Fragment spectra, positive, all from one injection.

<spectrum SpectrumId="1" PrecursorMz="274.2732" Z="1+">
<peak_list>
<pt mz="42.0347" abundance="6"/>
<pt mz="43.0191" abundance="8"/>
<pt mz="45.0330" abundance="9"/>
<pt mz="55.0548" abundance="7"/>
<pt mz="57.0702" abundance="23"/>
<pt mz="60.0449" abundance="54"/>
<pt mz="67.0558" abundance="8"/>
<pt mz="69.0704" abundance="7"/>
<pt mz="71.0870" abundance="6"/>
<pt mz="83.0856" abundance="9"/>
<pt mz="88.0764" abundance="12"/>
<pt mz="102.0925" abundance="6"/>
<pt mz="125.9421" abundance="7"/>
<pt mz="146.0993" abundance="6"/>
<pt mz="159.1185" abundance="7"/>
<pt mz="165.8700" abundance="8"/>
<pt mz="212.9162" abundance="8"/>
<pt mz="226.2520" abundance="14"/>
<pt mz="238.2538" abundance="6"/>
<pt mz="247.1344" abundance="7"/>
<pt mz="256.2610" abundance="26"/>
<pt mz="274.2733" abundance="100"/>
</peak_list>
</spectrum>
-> [M+H]+ of C16H35NO2; a weak lead is Lauryldiethanolamine, CCCCCCCCCCCCN(CCO)CCO or something close to it.
Annotated peaks: 42.0347 C2H4N+; 45.0330 C2H5O+; 55.0548 C4H7+; 57.0702 C4H9+; 60.0449 C2H6NO+; 69.0704 C5H9+; 83.0856 C6H11+; 88.0764 C4H10NO+; 226.2520 C15H32N+ (CH4O2 lost); 274.2733 C16H36NO2+ precursor
Chance of each structure for C16H35NO2 [M+H]+: Lauryldiethanolamine, CCCCCCCCCCCCN(CCO)CCO 0.58; none of these 0.42

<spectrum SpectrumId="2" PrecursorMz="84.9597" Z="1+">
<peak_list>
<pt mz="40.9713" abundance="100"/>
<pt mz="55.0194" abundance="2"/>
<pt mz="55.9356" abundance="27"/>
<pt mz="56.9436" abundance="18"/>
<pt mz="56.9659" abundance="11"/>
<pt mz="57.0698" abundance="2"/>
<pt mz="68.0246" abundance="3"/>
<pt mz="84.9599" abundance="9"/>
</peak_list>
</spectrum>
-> Likely inorganic or metal-containing ion.

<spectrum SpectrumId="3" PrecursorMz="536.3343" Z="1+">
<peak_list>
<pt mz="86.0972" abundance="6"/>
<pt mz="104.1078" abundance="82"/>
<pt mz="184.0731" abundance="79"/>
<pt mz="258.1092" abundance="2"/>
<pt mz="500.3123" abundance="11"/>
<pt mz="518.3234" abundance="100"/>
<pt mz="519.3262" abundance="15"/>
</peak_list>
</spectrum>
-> C26H51NO8P+; most likely C26H50NO8P as [M+H]+. No structure assigned. Likely class: Glycerophospholipids.
Annotated peaks: 86.0972 C5H12N+; 104.1078 C5H14NO+; 184.0731 C5H15NO4P+; 500.3123 C26H47NO6P+ (2 H2O lost); 518.3234 C26H49NO7P+ (H2O lost)

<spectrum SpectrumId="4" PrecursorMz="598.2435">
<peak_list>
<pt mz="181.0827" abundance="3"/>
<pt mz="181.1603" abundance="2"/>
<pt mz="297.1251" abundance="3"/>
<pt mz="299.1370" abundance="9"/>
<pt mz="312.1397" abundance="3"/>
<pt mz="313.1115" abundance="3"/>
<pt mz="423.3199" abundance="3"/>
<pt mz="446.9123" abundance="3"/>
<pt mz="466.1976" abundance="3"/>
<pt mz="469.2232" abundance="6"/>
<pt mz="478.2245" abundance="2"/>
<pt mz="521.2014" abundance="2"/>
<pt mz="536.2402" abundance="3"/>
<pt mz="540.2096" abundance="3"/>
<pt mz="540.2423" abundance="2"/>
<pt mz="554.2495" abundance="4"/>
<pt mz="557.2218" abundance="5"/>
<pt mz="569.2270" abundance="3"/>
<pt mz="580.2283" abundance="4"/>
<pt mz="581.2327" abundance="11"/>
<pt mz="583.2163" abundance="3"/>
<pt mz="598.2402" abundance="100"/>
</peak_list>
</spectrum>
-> Unknown.

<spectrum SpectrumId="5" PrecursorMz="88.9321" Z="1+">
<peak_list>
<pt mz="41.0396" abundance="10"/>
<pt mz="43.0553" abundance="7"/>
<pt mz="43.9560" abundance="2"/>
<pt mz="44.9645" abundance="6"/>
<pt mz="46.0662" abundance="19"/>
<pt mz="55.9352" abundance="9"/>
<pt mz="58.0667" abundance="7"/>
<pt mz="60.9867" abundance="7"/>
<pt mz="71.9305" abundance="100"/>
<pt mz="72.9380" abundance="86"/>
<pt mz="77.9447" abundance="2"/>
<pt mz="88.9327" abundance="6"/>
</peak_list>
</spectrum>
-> Likely inorganic or metal-containing ion.

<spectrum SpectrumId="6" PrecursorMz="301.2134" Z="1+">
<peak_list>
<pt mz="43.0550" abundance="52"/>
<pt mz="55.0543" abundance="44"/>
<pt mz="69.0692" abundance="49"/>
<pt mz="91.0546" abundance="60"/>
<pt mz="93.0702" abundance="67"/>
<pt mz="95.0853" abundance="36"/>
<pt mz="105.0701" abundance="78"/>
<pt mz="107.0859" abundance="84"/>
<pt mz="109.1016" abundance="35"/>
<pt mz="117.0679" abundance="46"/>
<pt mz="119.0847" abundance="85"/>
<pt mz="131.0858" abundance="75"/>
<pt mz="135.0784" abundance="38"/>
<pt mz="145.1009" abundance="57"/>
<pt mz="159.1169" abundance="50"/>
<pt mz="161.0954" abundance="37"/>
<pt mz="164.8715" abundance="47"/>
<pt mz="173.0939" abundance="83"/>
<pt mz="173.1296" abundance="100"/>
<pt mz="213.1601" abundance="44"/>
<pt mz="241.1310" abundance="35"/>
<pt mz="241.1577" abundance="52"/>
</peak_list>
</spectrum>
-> Best ion formula, uncertain: C18H30NaO2+.
Annotated peaks: 43.0550 C3H7+; 55.0543 C4H7+; 69.0692 C5H9+; 91.0546 C7H7+; 93.0702 C7H9+; 95.0853 C7H11+; 105.0701 C8H9+; 107.0859 C8H11+; 109.1016 C8H13+; 119.0847 C9H11+; 131.0858 C10H11+; 135.0784 C7H12NaO+; 145.1009 C11H13+; 159.1169 C12H15+; 161.0954 C11H13O+; 173.0939 C10H14NaO+

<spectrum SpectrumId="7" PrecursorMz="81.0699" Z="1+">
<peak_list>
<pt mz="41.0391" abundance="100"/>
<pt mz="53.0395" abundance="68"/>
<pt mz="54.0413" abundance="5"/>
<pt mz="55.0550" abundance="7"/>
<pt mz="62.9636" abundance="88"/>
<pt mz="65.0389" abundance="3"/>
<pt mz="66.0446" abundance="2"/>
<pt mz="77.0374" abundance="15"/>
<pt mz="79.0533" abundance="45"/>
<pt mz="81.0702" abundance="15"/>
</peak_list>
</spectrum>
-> Possibly a dimer of the ion at 41.0391. Mass differences fit C2H4 to 53.0395. Low-mass fragments fit 41.0391 C3H5+.

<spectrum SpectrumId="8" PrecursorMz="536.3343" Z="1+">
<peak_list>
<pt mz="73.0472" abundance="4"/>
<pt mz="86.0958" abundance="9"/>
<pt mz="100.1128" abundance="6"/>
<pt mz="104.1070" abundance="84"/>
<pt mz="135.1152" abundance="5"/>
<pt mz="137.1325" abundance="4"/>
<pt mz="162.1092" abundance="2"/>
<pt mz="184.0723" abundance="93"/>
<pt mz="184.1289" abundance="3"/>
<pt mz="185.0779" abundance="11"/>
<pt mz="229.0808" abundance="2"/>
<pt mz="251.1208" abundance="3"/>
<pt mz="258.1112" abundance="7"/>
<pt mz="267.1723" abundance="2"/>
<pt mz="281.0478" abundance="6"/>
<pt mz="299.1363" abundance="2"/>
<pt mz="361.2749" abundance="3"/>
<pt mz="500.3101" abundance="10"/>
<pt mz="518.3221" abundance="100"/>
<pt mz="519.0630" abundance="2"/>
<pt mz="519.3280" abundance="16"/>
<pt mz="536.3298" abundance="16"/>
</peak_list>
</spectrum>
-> C26H51NO8P+; most likely C26H50NO8P as [M+H]+. No structure assigned. Likely class: Glycerophospholipids.
Annotated peaks: 86.0958 C5H12N+; 100.1128 C6H14N+; 104.1070 C5H14NO+; 184.0723 C5H15NO4P+; 258.1112 C15H16NO3+; 518.3221 C26H49NO7P+ (H2O lost); 536.3298 C26H51NO8P+ precursor

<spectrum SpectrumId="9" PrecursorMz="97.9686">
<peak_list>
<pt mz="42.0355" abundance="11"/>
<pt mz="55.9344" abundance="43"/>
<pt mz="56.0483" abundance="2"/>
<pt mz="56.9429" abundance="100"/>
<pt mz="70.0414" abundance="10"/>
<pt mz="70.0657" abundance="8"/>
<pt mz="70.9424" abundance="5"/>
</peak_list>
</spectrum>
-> Likely inorganic or metal-containing ion.

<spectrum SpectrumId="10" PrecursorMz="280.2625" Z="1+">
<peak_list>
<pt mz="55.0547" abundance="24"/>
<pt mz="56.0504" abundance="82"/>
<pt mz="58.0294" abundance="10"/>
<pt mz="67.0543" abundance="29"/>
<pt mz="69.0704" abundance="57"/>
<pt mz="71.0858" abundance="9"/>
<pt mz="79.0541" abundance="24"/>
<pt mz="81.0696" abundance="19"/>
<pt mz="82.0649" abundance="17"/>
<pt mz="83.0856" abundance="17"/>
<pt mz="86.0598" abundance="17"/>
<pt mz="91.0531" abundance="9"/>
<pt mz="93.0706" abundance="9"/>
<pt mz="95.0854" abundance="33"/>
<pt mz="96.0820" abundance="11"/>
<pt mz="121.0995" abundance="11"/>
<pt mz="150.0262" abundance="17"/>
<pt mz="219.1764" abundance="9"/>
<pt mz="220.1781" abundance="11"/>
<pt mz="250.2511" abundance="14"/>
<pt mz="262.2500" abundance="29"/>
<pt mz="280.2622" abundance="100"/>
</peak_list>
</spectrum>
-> Composition C18H34NO+; not identified further.
Annotated peaks: 55.0547 C4H7+; 58.0294 C2H4NO+; 67.0543 C5H7+; 69.0704 C5H9+; 71.0858 C5H11+; 79.0541 C6H7+; 81.0696 C6H9+; 82.0649 C5H8N+; 83.0856 C6H11+; 86.0598 C4H8NO+; 91.0531 C7H7+; 93.0706 C7H9+; 95.0854 C7H11+; 280.2622 C18H34NO+ precursor

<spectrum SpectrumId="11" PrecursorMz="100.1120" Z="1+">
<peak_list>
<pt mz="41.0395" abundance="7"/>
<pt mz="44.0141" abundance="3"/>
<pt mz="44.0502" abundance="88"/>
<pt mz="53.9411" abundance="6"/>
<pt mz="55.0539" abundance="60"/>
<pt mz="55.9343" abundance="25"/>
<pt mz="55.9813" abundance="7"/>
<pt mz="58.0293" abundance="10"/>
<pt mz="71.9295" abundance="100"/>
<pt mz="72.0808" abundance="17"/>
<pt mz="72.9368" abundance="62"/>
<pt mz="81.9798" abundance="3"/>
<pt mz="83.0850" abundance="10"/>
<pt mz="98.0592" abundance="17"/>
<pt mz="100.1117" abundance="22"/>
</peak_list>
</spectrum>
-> C6H14N+; most likely C6H13N as [M+H]+. No structure assigned.

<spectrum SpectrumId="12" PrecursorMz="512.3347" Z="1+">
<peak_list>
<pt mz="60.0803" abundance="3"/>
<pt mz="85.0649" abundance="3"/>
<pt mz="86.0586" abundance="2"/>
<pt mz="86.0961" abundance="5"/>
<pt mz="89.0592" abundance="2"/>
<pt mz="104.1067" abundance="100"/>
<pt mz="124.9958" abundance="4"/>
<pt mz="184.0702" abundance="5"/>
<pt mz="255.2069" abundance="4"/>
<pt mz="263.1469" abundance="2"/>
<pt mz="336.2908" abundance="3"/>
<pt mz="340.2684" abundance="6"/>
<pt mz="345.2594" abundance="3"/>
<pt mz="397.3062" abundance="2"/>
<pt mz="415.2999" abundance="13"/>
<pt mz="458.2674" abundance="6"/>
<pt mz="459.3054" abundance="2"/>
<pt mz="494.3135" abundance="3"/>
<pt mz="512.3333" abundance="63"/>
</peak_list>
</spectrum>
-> Best ion formula, uncertain: C24H51NO8P+.
Annotated peaks: 86.0961 C5H12N+; 104.1067 C5H14NO+; 512.3333 C24H51NO8P+ precursor

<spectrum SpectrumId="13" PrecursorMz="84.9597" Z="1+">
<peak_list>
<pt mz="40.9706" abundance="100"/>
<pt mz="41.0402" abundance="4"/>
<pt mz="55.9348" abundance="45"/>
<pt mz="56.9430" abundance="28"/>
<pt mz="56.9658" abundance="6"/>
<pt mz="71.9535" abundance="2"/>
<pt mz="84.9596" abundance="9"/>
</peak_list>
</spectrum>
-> Likely inorganic or metal-containing ion.

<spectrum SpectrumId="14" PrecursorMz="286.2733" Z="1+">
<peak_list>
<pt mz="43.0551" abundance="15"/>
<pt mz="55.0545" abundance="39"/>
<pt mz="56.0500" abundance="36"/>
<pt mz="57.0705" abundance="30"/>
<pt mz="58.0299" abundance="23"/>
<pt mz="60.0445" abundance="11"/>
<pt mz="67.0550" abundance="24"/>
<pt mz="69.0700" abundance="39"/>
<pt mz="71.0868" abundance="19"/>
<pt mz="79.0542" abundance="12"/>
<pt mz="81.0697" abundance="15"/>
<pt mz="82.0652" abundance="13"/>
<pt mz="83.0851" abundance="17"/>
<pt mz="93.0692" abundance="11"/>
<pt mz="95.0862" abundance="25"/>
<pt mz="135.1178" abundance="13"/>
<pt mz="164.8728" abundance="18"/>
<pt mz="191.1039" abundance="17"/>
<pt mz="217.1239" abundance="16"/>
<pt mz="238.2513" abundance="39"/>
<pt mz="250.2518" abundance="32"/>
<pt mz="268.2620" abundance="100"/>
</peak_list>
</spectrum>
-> Probably SPB 17:1;O2, C17H35NO2, as [M+H]+.
Annotated peaks: 43.0551 C3H7+; 55.0545 C4H7+; 56.0500 C3H6N+; 57.0705 C4H9+; 60.0445 C2H6NO+; 67.0550 C5H7+; 69.0700 C5H9+; 79.0542 C6H7+; 81.0697 C6H9+; 82.0652 C5H8N+; 83.0851 C6H11+; 93.0692 C7H9+; 95.0862 C7H11+; 250.2518 C17H32N+ (2 H2O lost); 268.2620 C17H34NO+ (H2O lost)

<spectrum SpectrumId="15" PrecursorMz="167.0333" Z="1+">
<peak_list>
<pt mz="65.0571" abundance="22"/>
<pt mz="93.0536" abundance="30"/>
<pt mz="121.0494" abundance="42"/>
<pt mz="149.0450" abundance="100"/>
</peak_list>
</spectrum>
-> Likely siloxane background ion.

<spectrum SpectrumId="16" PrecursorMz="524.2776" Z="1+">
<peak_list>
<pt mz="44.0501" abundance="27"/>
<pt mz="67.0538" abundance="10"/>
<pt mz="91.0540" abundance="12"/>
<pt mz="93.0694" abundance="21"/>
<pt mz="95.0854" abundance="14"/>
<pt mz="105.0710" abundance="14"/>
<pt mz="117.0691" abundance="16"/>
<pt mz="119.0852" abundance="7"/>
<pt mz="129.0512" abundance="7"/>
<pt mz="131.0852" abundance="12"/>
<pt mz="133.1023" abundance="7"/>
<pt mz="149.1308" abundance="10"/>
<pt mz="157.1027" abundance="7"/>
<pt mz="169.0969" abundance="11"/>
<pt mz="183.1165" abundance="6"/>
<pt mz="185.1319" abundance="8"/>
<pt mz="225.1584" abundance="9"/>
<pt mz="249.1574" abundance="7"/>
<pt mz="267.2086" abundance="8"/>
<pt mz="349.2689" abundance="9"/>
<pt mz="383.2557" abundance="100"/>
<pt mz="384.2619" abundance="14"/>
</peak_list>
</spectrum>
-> Low-mass fragments fit 169.0969 C8H13N2O2+, 131.0852 C10H11+, 119.0852 C9H11+, 117.0691 C9H9+, 95.0854 C7H11+, 93.0694 C7H9+, 91.0540 C7H7+, 67.0538 C5H7+. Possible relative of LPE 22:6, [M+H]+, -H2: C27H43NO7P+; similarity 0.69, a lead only.

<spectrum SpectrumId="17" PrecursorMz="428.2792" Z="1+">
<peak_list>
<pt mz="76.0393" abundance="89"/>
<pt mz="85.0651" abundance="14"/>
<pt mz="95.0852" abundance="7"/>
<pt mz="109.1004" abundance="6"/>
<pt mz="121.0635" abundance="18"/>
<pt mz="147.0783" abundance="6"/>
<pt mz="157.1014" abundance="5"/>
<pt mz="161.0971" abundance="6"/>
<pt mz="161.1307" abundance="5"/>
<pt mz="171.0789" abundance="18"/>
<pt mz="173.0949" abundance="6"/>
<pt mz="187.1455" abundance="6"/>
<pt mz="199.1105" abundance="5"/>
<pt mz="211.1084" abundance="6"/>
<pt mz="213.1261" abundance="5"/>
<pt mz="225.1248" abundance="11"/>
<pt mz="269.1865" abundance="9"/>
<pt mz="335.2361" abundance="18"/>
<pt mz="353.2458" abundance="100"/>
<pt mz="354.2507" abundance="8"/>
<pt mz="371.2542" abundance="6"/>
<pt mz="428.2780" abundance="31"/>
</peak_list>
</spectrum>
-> C26H38NO4+; most likely C26H37NO4 as [M+H]+. No structure assigned.
Annotated peaks: 76.0393 C2H6NO2+; 85.0651 C5H9O+; 95.0852 C7H11+; 109.1004 C8H13+; 157.1014 C12H13+; 173.0949 C12H13O+; 199.1105 C14H15O+; 213.1261 C15H17O+; 335.2361 C24H31O+ (C2H7NO3 lost); 353.2458 C24H33O2+ (C2H5NO2 lost); 428.2780 C26H38NO4+ precursor
Chance of each structure for C26H37NO4 [M+H]+: CC(CCC(=O)NCC(=O)O)C1CCC2C3CCC4=CC(=O)C=CC4(C)C3CCC12C (in silico) 0.16; none of these 0.84

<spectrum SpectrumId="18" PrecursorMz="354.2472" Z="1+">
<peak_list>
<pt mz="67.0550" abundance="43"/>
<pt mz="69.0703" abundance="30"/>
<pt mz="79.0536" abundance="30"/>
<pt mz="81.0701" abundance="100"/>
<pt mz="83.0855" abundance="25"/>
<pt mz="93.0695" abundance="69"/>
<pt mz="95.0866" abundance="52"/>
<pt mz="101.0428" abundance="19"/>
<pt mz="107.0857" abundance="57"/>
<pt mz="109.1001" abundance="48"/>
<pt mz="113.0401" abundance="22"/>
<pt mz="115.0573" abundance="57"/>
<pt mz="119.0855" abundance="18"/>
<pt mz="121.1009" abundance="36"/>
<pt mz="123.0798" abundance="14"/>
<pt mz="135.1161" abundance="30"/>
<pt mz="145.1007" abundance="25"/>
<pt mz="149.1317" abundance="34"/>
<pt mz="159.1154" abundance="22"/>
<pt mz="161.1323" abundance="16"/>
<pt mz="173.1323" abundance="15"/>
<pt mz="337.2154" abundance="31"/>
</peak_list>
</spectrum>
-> Low-mass fragments fit 161.1323 C12H17+, 149.1317 C11H17+, 145.1007 C11H13+, 135.1161 C10H15+, 121.1009 C9H13+, 119.0855 C9H11+, 107.0857 C8H11+, 93.0695 C7H9+, 83.0855 C6H11+, 81.0701 C6H9+, 79.0536 C6H7+, 69.0703 C5H9+. Tentative formulas, best first: C16H36NO7+, score 0.12.

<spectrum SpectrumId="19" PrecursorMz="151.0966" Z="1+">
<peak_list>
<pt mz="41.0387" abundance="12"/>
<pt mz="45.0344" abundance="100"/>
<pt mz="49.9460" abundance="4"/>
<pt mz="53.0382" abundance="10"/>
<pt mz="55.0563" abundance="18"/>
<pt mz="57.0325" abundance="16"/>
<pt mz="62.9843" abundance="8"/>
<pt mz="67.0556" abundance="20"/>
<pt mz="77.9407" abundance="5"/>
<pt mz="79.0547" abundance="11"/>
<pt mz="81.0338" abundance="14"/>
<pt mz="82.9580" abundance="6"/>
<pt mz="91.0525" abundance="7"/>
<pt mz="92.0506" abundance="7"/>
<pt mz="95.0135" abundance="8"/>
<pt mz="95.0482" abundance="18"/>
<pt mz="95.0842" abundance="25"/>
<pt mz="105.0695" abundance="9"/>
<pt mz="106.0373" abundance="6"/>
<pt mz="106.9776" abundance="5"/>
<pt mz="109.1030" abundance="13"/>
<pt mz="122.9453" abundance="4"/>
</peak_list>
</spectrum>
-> Best ion formula, uncertain: C6H15O4+.

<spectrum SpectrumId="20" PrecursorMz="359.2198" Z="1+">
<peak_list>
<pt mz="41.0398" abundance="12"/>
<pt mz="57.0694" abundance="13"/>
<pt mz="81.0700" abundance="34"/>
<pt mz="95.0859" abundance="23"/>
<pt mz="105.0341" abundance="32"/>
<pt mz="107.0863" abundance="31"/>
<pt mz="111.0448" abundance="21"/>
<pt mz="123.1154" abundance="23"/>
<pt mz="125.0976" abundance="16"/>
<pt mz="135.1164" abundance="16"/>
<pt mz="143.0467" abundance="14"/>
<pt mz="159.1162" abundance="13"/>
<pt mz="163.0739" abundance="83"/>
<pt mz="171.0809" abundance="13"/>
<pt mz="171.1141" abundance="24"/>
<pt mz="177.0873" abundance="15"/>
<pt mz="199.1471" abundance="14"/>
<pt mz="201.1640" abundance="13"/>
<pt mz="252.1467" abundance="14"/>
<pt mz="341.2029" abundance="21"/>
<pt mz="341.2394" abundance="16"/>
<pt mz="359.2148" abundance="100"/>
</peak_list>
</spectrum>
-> Low-mass fragments fit 159.1162 C12H15+, 135.1164 C10H15+, 95.0859 C7H11+, 81.0700 C6H9+, 57.0694 C4H9+.

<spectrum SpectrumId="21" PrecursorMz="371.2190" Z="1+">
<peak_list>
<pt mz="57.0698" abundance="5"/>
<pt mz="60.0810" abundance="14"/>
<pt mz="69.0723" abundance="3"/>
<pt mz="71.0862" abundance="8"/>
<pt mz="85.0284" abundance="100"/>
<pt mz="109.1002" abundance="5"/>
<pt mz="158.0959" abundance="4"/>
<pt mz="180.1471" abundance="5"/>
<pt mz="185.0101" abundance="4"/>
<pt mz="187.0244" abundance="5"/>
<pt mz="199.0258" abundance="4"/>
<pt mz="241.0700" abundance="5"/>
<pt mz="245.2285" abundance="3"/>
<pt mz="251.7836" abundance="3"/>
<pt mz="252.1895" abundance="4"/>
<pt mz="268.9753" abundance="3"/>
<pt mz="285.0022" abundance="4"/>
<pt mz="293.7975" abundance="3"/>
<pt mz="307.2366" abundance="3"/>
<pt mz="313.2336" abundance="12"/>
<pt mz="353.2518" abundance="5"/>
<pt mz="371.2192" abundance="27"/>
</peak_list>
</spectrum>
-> Best ion formula, uncertain: C21H32NaO4+.
Annotated peaks: 57.0698 C4H9+; 71.0862 C5H11+; 85.0284 C4H5O2+; 109.1002 C8H13+; 371.2192 C21H32NaO4+ precursor

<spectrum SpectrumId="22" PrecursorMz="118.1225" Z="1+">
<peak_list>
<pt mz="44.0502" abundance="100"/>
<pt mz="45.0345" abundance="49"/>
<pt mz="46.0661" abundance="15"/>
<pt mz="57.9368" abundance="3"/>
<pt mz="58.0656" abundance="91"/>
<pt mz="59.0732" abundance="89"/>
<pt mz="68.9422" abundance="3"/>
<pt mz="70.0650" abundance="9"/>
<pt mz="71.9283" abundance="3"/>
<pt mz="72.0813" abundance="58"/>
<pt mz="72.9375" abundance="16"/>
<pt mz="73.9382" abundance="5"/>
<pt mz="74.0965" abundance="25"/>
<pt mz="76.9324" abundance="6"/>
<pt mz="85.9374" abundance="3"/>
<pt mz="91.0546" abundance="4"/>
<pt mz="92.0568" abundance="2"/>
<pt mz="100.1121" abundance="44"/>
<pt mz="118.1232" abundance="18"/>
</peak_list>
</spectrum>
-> [M+H]+ of C6H15NO, probably N,N-Diethylethanolamine, CCN(CC)CCO. Likely class: Organonitrogen compounds.
Annotated peaks: 44.0502 C2H6N+ (C4H10O lost); 58.0656 C3H8N+ (C3H8O lost); 70.0650 C4H8N+ (C2H8O lost); 72.0813 C4H10N+ (C2H6O lost); 74.0965 C4H12N+ (C2H4O lost); 100.1121 C6H14N+ (H2O lost); 118.1232 C6H16NO+ precursor
Chance of each structure for C6H15NO [M+H]+: N,N-Diethylethanolamine, CCN(CC)CCO 0.80; none of these 0.20

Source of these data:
Source: Homo sapiens
Instrument: 6545 Q-TOF LC/MS
Data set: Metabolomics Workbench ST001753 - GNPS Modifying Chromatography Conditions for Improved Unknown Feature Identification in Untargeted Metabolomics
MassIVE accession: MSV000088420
